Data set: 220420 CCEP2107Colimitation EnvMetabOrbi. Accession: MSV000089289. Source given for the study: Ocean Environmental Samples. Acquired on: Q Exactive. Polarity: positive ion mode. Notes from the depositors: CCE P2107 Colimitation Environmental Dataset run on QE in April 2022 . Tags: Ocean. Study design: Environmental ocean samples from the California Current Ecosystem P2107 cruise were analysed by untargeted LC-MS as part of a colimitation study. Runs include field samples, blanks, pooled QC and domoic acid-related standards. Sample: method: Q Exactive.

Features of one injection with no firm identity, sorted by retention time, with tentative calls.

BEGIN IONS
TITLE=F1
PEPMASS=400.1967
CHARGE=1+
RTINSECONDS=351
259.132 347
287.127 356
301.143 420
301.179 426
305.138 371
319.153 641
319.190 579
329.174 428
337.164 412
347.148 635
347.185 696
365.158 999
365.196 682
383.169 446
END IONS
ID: Composition C19H30NO8+; not identified further.

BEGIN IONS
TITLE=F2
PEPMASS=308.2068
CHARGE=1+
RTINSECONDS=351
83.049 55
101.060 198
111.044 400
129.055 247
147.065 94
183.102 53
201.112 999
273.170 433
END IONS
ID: Composition C14H30NO6+; not identified further. Class: Fatty Acyls.
Fragment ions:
  83.049 C5H7O+
  101.060 C5H9O2+
  111.044 C6H7O2+
  129.055 C6H9O3+
  147.065 C6H11O4+
  273.170 C14H25O5+

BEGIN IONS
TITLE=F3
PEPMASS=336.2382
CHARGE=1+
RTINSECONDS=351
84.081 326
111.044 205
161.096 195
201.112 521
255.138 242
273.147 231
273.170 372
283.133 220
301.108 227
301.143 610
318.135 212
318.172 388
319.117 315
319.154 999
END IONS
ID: Tentative composition C16H34NO6+. This ion alone may not settle the call.

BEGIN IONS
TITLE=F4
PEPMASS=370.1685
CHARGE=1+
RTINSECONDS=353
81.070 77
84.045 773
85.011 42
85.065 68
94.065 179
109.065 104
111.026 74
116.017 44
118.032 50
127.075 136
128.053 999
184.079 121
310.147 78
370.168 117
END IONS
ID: Likely formula C18H27NO5S ([M+H]+, ion C18H28NO5S+).
Fragment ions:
  81.070 C6H9+
  84.045 C4H6NO+
  85.011 C4H5S+
  85.065 C5H9O+
  94.065 C6H8N+
  109.065 C7H9O+
  111.026 C6H7S+
  116.017 C4H6NOS+
  118.032 C4H8NOS+
  127.075 C7H11O2+
  128.053 C6H10NS+
  184.079 C9H14NOS+
  310.147 C16H24NO3S+
  370.168 C18H28NO5S+ precursor

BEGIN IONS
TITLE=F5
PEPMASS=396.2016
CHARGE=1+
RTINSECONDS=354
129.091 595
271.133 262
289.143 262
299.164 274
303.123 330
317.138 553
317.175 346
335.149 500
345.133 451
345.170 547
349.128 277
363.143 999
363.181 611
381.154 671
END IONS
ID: Likely formula C20H26O7 ([M+NH4]+, ion C20H30NO7+).
Fragment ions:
  129.091 C7H13O2+
  271.133 C17H19O3+
  289.143 C17H21O4+
  299.164 C19H23O3+
  303.123 C17H19O5+
  317.138 C18H21O5+
  317.175 C19H25O4+
  335.149 C18H23O6+

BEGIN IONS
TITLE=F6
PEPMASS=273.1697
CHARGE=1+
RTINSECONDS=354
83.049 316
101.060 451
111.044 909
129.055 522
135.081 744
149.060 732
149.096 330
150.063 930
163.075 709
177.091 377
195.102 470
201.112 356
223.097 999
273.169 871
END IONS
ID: Composition C14H25O5+; not identified further. This ion alone may not settle the call.
Fragment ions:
  83.049 C5H7O+
  101.060 C5H9O2+
  111.044 C6H7O2+
  129.055 C6H9O3+
  135.081 C9H11O+
  149.060 C9H9O2+
  149.096 C10H13O+
  177.091 C11H13O2+
  195.102 C11H15O3+
  201.112 C10H17O4+
  273.169 C14H25O5+ precursor

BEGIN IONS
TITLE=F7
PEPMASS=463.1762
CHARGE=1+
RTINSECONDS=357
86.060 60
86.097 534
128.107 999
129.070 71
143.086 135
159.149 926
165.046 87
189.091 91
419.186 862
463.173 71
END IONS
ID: Tentative composition C21H33Cl2N2O5+.
Fragment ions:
  86.060 C4H8NO+
  86.097 C5H12N+
  128.107 C7H14NO+
  129.070 C10H9+
  143.086 C11H11+
  159.149 C8H19N2O+
  165.046 C10H10Cl+
  189.091 C12H13O2+
  419.186 C20H33Cl2N2O3+
  463.173 C21H33Cl2N2O5+ precursor

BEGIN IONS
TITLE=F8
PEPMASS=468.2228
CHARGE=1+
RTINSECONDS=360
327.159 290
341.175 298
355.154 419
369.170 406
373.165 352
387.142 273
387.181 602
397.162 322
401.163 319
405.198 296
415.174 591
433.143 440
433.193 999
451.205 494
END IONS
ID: Likely formula C23H30O9 ([M+NH4]+, ion C23H34NO9+).
Fragment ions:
  327.159 C20H23O4+
  341.175 C21H25O4+
  355.154 C21H23O5+
  369.170 C22H25O5+
  373.165 C21H25O6+
  387.181 C22H27O6+
